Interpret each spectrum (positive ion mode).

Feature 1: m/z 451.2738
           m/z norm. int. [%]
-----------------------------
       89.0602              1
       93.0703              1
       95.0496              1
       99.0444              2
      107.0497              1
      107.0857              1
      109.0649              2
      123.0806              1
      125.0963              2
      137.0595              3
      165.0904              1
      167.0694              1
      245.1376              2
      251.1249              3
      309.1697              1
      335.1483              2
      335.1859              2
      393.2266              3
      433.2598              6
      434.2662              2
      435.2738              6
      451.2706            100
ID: By mass alone: 109.0649 C7H9O+, 107.0857 C8H11+, 107.0497 C7H7O+, 99.0444 C5H7O2+, 95.0496 C6H7O+, 93.0703 C7H9+, 89.0602 C4H9O2+. Formula: undetermined. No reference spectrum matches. Elutes at 3.2 min.

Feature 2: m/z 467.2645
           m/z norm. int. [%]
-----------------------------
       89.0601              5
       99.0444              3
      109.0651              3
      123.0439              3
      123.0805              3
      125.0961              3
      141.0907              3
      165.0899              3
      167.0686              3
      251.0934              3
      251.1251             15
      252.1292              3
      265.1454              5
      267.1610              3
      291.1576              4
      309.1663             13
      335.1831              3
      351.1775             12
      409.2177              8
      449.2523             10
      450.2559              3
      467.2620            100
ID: By mass alone: 141.0907 C8H13O2+, 123.0439 C7H7O2+, 109.0651 C7H9O+, 99.0444 C5H7O2+, 89.0601 C4H9O2+. Formula: undetermined. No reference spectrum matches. Elutes at 3.3 min.

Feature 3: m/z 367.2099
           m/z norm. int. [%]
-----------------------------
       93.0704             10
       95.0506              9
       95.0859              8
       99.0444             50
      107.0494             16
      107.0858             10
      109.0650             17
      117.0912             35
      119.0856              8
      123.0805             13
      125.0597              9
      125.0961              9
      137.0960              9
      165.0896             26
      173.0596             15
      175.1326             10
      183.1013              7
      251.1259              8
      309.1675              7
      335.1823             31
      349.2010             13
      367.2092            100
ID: Mass differences fit H2O to 349.2010. By mass alone: 137.0960 C9H13O+, 125.0597 C7H9O2+, 119.0856 C9H11+, 117.0912 C6H13O2+, 109.0650 C7H9O+, 107.0858 C8H11+, 107.0494 C7H7O+, 99.0444 C5H7O2+, 95.0859 C7H11+, 93.0704 C7H9+. Formula: undetermined. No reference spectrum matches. Elutes at 3.3 min.

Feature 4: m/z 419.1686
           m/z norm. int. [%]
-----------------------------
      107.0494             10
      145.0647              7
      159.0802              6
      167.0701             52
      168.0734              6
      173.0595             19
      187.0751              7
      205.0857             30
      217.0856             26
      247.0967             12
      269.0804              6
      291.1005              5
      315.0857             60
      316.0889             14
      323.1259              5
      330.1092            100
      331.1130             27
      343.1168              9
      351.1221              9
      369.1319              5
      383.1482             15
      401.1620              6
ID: Likely syringaresinol, COc1cc(C2OCC3C(c4cc(OC)c(O)c(OC)c4)OCC23)cc(OC)c1O or a close isomer (C22H26O8, [M+H]+). Elutes at 3.3 min.
Fragment ions: 107.0494: C7H7O+; 145.0647: C10H9O+; 159.0802: C11H11O+; 167.0701: C9H11O3+; 173.0595: C11H9O2+; 187.0751: C12H11O2+; 205.0857: C12H13O3+; 217.0856: C13H13O3+; 247.0967: C14H15O4+; 269.0804: C16H13O4+; 315.0857: C17H15O6+; 330.1092: C18H18O6+•; 343.1168: C19H19O6+ loss of C3H8O2; 351.1221: C21H19O5+ loss of CH8O3; 383.1482: C22H23O6+ loss of 2 H2O
Possible structures for C22H26O8 [M+H]+ (probability): syringaresinol, COc1cc(C2OCC3C(c4cc(OC)c(O)c(OC)c4)OCC23)cc(OC)c1O (0.33); not listed (0.67)

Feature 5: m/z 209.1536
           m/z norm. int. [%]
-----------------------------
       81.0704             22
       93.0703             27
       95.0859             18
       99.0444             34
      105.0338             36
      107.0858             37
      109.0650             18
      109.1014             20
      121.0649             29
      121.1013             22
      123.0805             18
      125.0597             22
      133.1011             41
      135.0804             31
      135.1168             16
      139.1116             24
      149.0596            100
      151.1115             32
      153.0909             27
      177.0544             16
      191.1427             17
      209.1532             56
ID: C13H21O2+; most likely C13H20O2 as [M+H]+. No structure assigned. Elutes at 3.3 min.
Fragment ions: 81.0704: C6H9+; 93.0703: C7H9+; 95.0859: C7H11+; 99.0444: C5H7O2+; 105.0338: C7H5O+; 107.0858: C8H11+; 109.0650: C7H9O+; 109.1014: C8H13+; 121.0649: C8H9O+ loss of C5H12O; 121.1013: C9H13+ loss of C4H8O2; 125.0597: C7H9O2+ loss of C6H12; 133.1011: C10H13+ loss of C3H8O2; 135.0804: C9H11O+ loss of C4H10O; 135.1168: C10H15+ loss of C3H6O2; 139.1116: C9H15O+ loss of C4H6O; 151.1115: C10H15O+ loss of C3H6O; 153.0909: C9H13O2+ loss of C4H8; 191.1427: C13H19O+ loss of H2O; 209.1532: C13H21O2+ (precursor)
Possible structures for C13H20O2 [M+H]+ (probability): CC(=O)C=CC12OC1(C)CCCC2(C)C (0.12); CC1=CC(=O)CC(C)(C)C1C=CC(C)O (0.06); not listed (0.82)

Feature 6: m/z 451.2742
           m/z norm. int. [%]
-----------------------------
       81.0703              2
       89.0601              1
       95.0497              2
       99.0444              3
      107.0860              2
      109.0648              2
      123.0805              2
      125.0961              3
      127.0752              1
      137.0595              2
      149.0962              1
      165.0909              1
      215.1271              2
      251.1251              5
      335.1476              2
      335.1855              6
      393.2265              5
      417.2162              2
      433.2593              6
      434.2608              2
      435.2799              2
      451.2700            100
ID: By mass alone: 149.0962 C10H13O+, 127.0752 C7H11O2+, 109.0648 C7H9O+, 107.0860 C8H11+, 99.0444 C5H7O2+, 95.0497 C6H7O+, 89.0601 C4H9O2+, 81.0703 C6H9+. Formula: undetermined. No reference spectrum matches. Elutes at 3.3 min.

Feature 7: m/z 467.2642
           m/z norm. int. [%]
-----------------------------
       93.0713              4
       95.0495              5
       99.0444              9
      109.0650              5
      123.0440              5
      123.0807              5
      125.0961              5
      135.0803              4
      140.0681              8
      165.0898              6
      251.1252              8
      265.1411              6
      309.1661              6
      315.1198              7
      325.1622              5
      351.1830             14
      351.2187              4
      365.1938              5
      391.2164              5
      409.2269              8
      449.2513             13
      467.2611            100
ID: By mass alone: 135.0803 C9H11O+, 123.0440 C7H7O2+, 109.0650 C7H9O+, 99.0444 C5H7O2+, 95.0495 C6H7O+. Formula: undetermined. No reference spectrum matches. Elutes at 3.4 min.

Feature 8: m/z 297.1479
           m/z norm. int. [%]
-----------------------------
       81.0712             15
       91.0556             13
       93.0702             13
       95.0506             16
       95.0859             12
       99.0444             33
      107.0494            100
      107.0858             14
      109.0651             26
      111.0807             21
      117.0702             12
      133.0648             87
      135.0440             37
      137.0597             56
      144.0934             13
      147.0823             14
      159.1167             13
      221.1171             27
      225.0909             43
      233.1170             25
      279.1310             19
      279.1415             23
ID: Tentative composition C19H21O3+. This scan alone may not settle the call. Elutes at 3.4 min.
Fragment ions: 93.0702: C7H9+; 95.0859: C7H11+; 99.0444: C5H7O2+; 107.0494: C7H7O+; 107.0858: C8H11+; 109.0651: C7H9O+; 111.0807: C7H11O+; 117.0702: C9H9+; 133.0648: C9H9O+; 135.0440: C8H7O2+; 137.0597: C8H9O2+; 144.0934: C11H12+•; 159.1167: C12H15+; 221.1171: C13H17O3+ loss of C6H4; 225.0909: C15H13O2+ loss of C4H8O; 233.1170: C14H17O3+ loss of C5H4

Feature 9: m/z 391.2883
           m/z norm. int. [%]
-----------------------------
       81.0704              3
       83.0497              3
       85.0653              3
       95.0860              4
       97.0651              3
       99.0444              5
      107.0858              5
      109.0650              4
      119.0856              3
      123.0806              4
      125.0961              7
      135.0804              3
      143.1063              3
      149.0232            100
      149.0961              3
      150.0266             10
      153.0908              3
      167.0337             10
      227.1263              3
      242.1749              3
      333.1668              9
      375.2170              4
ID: Candidate ion formulas, none certain: C21H43O4S+, score 0.10. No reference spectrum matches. Elutes at 3.4 min.

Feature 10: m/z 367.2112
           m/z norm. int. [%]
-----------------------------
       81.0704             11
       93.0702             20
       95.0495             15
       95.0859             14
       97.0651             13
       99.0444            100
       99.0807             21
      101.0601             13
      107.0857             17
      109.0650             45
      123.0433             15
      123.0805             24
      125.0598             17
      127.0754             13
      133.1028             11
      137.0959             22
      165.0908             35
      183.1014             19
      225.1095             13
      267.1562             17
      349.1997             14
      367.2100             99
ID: Composition C20H31O6+; not identified further. This scan alone may not settle the call. Elutes at 3.4 min.
Fragment ions: 81.0704: C6H9+; 93.0702: C7H9+; 95.0495: C6H7O+; 95.0859: C7H11+; 97.0651: C6H9O+; 99.0444: C5H7O2+; 99.0807: C6H11O+; 101.0601: C5H9O2+; 107.0857: C8H11+; 109.0650: C7H9O+; 123.0433: C7H7O2+; 125.0598: C7H9O2+; 127.0754: C7H11O2+; 137.0959: C9H13O+; 165.0908: C10H13O2+; 183.1014: C10H15O3+; 367.2100: C20H31O6+ (precursor)

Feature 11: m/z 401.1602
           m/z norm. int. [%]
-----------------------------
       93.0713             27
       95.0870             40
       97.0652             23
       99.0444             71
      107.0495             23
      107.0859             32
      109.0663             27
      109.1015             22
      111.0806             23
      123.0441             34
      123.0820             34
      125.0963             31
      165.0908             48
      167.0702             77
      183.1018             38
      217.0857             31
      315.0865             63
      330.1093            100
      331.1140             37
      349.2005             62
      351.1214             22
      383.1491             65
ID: Tentative composition C22H25O7+. Elutes at 3.4 min.
Fragment ions: 97.0652: C6H9O+; 99.0444: C5H7O2+; 107.0495: C7H7O+; 107.0859: C8H11+; 109.1015: C8H13+; 111.0806: C7H11O+; 123.0441: C7H7O2+; 165.0908: C10H13O2+; 167.0702: C9H11O3+; 183.1018: C10H15O3+; 217.0857: C13H13O3+; 315.0865: C17H15O6+ loss of C5H10O; 330.1093: C18H18O6+•; 383.1491: C22H23O6+ loss of H2O

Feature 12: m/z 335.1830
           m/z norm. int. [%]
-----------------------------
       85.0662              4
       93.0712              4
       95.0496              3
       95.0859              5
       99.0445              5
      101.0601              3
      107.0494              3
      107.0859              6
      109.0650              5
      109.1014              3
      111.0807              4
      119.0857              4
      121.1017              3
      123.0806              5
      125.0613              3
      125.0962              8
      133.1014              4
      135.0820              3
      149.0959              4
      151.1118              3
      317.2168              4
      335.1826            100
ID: C17H28NaO5+; most likely C17H28O5 as [M+Na]+. No structure assigned. This ion alone may not settle the call. Elutes at 3.4 min.
Fragment ions: 95.0496: C6H7O+; 95.0859: C7H11+; 99.0445: C5H7O2+; 101.0601: C5H9O2+; 107.0494: C7H7O+; 107.0859: C8H11+; 109.0650: C7H9O+; 109.1014: C8H13+; 111.0807: C7H11O+; 119.0857: C9H11+; 121.1017: C9H13+; 133.1014: C10H13+; 149.0959: C10H13O+; 151.1118: C10H15O+; 335.1826: C17H28NaO5+ (precursor)

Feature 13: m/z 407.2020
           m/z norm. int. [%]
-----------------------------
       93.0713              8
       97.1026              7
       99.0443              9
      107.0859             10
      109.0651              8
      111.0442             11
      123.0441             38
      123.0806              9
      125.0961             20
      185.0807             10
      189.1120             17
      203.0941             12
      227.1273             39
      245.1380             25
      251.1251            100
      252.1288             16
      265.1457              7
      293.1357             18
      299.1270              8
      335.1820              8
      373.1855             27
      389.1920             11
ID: Mass differences fit H2O to 389.1920. By mass alone: 123.0441 C7H7O2+, 111.0442 C6H7O2+, 109.0651 C7H9O+, 107.0859 C8H11+, 99.0443 C5H7O2+. Formula: undetermined. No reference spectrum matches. Elutes at 3.4 min.

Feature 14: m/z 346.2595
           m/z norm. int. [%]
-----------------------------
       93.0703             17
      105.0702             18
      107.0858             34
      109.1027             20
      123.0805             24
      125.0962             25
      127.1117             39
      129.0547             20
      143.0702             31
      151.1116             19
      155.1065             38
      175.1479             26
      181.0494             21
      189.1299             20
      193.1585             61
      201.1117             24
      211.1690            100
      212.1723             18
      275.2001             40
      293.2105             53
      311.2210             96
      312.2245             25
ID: C18H36NO5+; most likely C18H32O5 as [M+NH4]+. No structure assigned. Elutes at 3.4 min.
Fragment ions: 93.0703: C7H9+; 105.0702: C8H9+; 107.0858: C8H11+; 127.1117: C8H15O+; 129.0547: C6H9O3+; 143.0702: C7H11O3+; 151.1116: C10H15O+; 155.1065: C9H15O2+; 175.1479: C13H19+; 201.1117: C10H17O4+; 211.1690: C13H23O2+; 275.2001: C18H27O2+ loss of H9NO3; 293.2105: C18H29O3+ loss of 2 H2O + NH3; 311.2210: C18H31O4+ loss of H2O + NH3

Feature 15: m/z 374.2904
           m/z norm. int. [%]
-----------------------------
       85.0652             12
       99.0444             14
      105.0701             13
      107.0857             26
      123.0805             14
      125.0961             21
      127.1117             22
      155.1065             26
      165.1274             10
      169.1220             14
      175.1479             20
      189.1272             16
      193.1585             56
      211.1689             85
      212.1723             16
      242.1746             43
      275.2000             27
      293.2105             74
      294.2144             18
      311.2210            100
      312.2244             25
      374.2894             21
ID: Tentative composition C20H40NO5+. This scan alone may not settle the call. Elutes at 3.4 min.
Fragment ions: 85.0652: C5H9O+; 99.0444: C5H7O2+; 105.0701: C8H9+; 107.0857: C8H11+; 127.1117: C8H15O+; 155.1065: C9H15O2+; 165.1274: C11H17O+; 169.1220: C10H17O2+; 175.1479: C13H19+; 189.1272: C13H17O+; 193.1585: C13H21O+; 211.1689: C13H23O2+; 242.1746: C13H24NO3+; 275.2000: C18H27O2+ loss of C2H13NO3; 293.2105: C18H29O3+ loss of C2H11NO2; 311.2210: C18H31O4+ loss of C2H9NO; 374.2894: C20H40NO5+ (precursor)

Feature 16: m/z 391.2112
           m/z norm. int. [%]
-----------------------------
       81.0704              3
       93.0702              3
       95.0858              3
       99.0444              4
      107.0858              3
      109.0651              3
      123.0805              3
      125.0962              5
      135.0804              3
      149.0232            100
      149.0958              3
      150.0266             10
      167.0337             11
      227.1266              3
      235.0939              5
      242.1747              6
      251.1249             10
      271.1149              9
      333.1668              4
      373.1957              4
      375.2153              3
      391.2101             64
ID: Tentative composition C22H31O6+. This scan alone may not settle the call. Elutes at 3.4 min.
Fragment ions: 99.0444: C5H7O2+; 149.0232: C8H5O3+; 167.0337: C8H7O4+; 391.2101: C22H31O6+ (precursor)

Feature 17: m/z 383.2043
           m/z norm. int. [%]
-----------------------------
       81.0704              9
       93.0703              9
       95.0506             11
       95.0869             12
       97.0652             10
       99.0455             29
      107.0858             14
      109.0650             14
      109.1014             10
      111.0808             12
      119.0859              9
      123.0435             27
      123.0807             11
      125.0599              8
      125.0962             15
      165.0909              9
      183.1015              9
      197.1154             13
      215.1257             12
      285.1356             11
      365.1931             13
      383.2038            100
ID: Tentative composition C18H32NaO7+. The call may need more than this one scan. Elutes at 3.4 min.
Fragment ions: 81.0704: C6H9+; 93.0703: C7H9+; 97.0652: C6H9O+; 107.0858: C8H11+; 109.0650: C7H9O+; 109.1014: C8H13+; 111.0808: C7H11O+; 119.0859: C9H11+; 123.0435: C7H7O2+; 125.0599: C7H9O2+; 165.0909: C10H13O2+; 183.1015: C10H15O3+; 197.1154: C9H18NaO3+; 215.1257: C9H20NaO4+; 365.1931: C18H30NaO6+ loss of H2O; 383.2038: C18H32NaO7+ (precursor)

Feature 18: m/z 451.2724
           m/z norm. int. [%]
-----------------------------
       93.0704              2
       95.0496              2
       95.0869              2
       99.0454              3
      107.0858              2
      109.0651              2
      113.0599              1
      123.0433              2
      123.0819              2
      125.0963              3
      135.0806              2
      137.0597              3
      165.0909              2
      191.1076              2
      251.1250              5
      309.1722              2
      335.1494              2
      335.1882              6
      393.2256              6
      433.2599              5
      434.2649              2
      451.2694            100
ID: By mass alone: 135.0806 C9H11O+, 113.0599 C6H9O2+, 109.0651 C7H9O+, 107.0858 C8H11+, 95.0496 C6H7O+, 93.0704 C7H9+. Formula: undetermined. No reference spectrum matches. Elutes at 3.4 min.

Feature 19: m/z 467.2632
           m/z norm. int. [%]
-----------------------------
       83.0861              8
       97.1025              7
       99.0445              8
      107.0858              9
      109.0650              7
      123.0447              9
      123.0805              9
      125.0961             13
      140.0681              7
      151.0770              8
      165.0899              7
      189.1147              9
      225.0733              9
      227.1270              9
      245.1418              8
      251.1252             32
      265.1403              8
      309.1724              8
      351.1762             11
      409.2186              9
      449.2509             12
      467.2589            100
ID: By mass alone: 123.0447 C7H7O2+, 109.0650 C7H9O+, 107.0858 C8H11+, 99.0445 C5H7O2+, 83.0861 C6H11+. Formula: undetermined. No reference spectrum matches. Elutes at 3.5 min.

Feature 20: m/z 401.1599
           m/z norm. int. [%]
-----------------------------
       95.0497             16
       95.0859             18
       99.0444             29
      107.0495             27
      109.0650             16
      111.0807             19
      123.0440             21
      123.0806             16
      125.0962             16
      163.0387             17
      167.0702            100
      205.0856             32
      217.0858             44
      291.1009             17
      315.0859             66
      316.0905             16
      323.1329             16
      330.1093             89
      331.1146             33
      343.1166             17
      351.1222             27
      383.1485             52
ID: Tentative composition C22H25O7+. Elutes at 3.5 min.
Fragment ions: 95.0497: C6H7O+; 95.0859: C7H11+; 99.0444: C5H7O2+; 107.0495: C7H7O+; 109.0650: C7H9O+; 111.0807: C7H11O+; 123.0440: C7H7O2+; 163.0387: C9H7O3+; 167.0702: C9H11O3+; 205.0856: C12H13O3+; 217.0858: C13H13O3+; 291.1009: C19H15O3+; 315.0859: C17H15O6+ loss of C5H10O; 330.1093: C18H18O6+•; 343.1166: C19H19O6+ loss of C3H6O; 351.1222: C21H19O5+ loss of CH6O2; 383.1485: C22H23O6+ loss of H2O

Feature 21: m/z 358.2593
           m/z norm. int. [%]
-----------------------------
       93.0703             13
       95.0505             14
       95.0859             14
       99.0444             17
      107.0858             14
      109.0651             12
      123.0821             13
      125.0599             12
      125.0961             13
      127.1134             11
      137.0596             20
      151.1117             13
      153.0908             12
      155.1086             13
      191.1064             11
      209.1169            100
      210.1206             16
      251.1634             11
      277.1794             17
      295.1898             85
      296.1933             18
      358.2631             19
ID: Tentative composition C19H36NO5+. This scan alone may not settle the call. Elutes at 3.5 min.
Fragment ions: 93.0703: C7H9+; 95.0859: C7H11+; 99.0444: C5H7O2+; 107.0858: C8H11+; 109.0651: C7H9O+; 125.0599: C7H9O2+; 137.0596: C8H9O2+; 151.1117: C10H15O+; 153.0908: C9H13O2+; 191.1064: C12H15O2+; 277.1794: C17H25O3+ loss of C2H11NO2; 295.1898: C17H27O4+ loss of C2H9NO; 358.2631: C19H36NO5+ (precursor)

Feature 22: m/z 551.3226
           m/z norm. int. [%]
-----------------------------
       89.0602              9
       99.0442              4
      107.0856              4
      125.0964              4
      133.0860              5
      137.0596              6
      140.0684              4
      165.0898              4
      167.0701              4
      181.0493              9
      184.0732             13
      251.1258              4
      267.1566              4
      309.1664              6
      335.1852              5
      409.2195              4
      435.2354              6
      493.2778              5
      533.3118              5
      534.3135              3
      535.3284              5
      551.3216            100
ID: Mass differences fit H2O to 533.3118. By mass alone: 133.0860 C6H13O3+, 107.0856 C8H11+, 99.0442 C5H7O2+, 89.0602 C4H9O2+. Formula: undetermined. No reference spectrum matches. Elutes at 3.5 min.

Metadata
Source given for the study: environmental samples
Instrument: Q Exactive
Extract: 50% ethanol swab
Setting: roommates apartment
Material: surface swab
Data set: MS Human Habitat Group 4
